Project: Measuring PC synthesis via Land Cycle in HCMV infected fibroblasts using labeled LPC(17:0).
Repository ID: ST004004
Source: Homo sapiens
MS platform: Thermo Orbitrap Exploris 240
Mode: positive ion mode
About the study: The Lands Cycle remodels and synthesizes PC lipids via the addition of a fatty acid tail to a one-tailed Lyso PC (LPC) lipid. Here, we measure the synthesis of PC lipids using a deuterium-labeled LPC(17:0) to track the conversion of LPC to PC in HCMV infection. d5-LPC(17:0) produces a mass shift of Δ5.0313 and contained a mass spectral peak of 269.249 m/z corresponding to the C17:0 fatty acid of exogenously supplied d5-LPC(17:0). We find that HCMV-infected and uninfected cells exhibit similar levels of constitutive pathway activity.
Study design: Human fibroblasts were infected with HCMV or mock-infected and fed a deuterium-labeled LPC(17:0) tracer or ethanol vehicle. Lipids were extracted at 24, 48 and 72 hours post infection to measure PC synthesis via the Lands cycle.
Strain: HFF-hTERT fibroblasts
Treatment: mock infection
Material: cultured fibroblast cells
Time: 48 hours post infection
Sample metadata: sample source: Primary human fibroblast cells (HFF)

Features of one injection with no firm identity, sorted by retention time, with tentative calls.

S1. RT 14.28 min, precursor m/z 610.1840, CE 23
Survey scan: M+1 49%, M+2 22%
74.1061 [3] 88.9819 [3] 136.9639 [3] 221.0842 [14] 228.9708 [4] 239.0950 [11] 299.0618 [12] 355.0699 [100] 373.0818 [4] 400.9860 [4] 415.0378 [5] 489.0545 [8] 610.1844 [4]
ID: Likely siloxane background ion. (p = 0.95)

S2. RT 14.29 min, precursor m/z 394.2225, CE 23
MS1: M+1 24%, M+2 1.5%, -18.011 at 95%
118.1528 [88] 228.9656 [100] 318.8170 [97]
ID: Tentative composition C21H32NO6+. This scan alone may not settle the call.

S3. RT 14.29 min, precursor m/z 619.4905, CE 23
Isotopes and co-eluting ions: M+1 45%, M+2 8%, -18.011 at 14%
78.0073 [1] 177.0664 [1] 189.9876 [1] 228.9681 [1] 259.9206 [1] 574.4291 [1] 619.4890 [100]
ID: Tentative composition C36H68NaO6+. This ion alone may not settle the call.

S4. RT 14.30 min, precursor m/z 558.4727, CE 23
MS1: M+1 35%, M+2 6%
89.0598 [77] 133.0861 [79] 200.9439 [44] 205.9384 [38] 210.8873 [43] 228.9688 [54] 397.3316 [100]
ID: Likely formula C32H60O6 ([M+NH4]+, ion C32H64NO6+). Class: Glycerolipids. (p = 0.93).
Peak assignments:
397.3316 C24H45O4+
Structure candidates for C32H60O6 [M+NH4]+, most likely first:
2,2-bis(octanoyloxymethyl)butyl decanoate, CCCCCCCCCC(=O)OCC(CC)(COC(=O)CCCCCCC)COC(=O)CCCCCCC 9%
none of these 91%

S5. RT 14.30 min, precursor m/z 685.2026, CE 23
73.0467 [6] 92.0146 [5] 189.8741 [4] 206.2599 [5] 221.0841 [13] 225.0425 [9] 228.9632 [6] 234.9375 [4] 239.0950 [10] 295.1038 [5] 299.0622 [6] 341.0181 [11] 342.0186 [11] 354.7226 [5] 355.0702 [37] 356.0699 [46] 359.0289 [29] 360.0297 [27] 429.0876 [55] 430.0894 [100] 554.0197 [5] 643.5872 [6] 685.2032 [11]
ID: Likely siloxane background ion. (p = 0.95)

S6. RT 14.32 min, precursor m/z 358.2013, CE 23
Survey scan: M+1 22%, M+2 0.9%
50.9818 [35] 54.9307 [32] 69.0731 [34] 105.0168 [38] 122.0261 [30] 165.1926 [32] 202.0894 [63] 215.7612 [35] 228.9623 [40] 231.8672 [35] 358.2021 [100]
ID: Tentative composition C21H28NO4+. This scan alone may not settle the call.

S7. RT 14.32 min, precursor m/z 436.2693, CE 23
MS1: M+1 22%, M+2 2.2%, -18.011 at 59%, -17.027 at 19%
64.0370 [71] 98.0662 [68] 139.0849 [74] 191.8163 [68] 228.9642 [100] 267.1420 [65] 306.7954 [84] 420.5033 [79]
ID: Tentative composition C24H38NO6+. This scan alone may not settle the call. Some main peaks are unassigned, so the spectrum may be mixed.

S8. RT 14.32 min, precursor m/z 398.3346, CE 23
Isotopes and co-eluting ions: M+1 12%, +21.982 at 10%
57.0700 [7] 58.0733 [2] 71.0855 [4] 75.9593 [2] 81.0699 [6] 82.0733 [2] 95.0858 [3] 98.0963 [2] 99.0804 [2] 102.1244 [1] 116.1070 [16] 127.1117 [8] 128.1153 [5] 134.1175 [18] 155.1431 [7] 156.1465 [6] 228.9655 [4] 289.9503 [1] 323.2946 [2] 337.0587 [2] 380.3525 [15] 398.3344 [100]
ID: The ion is C24H45O4+. The selected precursor is its M+1 isotope peak.

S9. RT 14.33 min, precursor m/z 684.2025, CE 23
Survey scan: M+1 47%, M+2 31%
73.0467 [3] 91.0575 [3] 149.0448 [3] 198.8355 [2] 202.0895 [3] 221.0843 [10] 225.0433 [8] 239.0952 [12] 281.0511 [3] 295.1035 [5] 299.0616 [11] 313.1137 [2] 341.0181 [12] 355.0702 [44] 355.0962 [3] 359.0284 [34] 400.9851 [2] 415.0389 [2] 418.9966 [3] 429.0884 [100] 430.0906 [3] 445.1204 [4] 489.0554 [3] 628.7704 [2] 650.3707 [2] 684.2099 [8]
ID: Likely siloxane background ion. (p = 0.95)

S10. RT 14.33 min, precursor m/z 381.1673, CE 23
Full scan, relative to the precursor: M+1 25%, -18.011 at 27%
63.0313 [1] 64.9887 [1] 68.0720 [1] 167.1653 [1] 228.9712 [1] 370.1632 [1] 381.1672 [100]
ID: Tentative composition C21H26NaO5+. This ion alone may not settle the call.

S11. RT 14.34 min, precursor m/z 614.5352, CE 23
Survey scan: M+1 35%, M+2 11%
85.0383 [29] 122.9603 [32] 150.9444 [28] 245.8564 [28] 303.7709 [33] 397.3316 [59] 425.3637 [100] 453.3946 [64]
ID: Tentative composition C36H72NO6+.
Peak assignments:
397.3316 C24H45O4+
425.3637 C26H49O4+
453.3946 C28H53O4+

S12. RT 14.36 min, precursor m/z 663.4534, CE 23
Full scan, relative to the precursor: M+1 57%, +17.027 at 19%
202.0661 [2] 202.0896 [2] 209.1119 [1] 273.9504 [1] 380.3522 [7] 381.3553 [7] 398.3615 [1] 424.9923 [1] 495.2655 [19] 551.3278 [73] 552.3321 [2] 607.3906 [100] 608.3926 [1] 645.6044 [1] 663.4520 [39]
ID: Likely Tris(2,4-di-tert-butylphenyl)phosphate, CC(C)(C)c1ccc(OP(=O)(Oc2ccc(C(C)(C)C)cc2C(C)(C)C)Oc2ccc(C(C)(C)C)cc2C(C)(C)C)c(C(C)(C)C)c1 (C42H63O4P, [M+H]+). Class: Organic phosphoric acids and derivatives. (p = 0.78).
Peak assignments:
495.2655 C30H40O4P+
551.3278 C34H48O4P+
607.3906 C38H56O4P+
663.4520 precursor
Structure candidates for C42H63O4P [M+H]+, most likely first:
Tris(2,4-di-tert-butylphenyl)phosphate, CC(C)(C)c1ccc(OP(=O)(Oc2ccc(C(C)(C)C)cc2C(C)(C)C)Oc2ccc(C(C)(C)C)cc2C(C)(C)C)c(C(C)(C)C)c1 78%
none of these 22%

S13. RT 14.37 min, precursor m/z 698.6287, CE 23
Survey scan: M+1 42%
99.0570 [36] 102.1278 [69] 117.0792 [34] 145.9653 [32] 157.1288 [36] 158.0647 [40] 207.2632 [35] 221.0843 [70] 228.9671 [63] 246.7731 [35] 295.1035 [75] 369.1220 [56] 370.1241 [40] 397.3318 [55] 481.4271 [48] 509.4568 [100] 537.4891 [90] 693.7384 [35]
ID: The ion is C42H84NO6+.

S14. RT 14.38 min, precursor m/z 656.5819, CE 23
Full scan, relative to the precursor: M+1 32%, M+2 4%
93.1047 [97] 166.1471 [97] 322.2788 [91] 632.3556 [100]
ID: Tentative composition C39H78NO6+. This scan alone may not settle the call. Some main peaks are unassigned, so the spectrum may be mixed.

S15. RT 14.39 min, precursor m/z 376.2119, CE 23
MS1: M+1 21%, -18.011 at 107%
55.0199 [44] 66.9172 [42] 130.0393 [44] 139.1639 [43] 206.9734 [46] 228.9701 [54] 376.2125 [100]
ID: Tentative composition C21H30NO5+. This scan alone may not settle the call. Some main peaks are unassigned, so the spectrum may be mixed.

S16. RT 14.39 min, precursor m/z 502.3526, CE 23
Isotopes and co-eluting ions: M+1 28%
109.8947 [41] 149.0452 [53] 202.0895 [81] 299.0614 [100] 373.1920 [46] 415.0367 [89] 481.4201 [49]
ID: Likely siloxane background ion. (p = 0.95)

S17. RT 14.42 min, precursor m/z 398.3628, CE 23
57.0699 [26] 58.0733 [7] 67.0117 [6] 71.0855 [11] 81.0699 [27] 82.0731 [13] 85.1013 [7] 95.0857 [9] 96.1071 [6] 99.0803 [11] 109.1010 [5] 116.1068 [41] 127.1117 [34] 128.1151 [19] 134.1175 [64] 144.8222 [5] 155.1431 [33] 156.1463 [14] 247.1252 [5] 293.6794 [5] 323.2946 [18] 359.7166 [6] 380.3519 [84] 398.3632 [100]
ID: Likely formula C24H47NO3 ([M+H]+, ion C24H48NO3+). This scan alone may not settle the call. (p = 0.71) The spectrum may be mixed.
Peak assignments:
57.0699 C4H9+
71.0855 C5H11+
81.0699 C6H9+
85.1013 C6H13+
95.0857 C7H11+
99.0803 C6H11O+
109.1010 C8H13+
116.1068 C6H14NO+
127.1117 C8H15O+
134.1175 C6H16NO2+
155.1431 C10H19O+
323.2946 C21H39O2+
380.3519 C24H46NO2+
398.3632 precursor

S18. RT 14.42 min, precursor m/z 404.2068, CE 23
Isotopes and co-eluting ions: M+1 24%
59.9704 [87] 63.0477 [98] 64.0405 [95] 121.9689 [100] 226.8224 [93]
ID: Tentative composition C22H30NO6+. This scan alone may not settle the call. Some main peaks are unassigned, so the spectrum may be mixed.

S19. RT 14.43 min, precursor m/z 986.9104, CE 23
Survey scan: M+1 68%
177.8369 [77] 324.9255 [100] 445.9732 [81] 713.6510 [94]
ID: Tentative composition C63H120NO6+. Some main peaks are unassigned, so the spectrum may be mixed.
